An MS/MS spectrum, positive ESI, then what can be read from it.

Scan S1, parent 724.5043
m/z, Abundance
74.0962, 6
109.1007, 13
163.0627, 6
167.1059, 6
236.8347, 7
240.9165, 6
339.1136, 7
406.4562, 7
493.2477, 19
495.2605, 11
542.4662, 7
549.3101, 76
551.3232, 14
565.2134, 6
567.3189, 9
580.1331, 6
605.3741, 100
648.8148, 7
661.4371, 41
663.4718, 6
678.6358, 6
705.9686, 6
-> Low-mass fragments fit 109.1007 C8H13+, 74.0962 C4H12N+. No formula scored well. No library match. tR 12.0 min.

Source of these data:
Source given for the study: environmental samples
Instrument: LTQ Orbitrap Elite
Material: sea spray aerosol on filter
Data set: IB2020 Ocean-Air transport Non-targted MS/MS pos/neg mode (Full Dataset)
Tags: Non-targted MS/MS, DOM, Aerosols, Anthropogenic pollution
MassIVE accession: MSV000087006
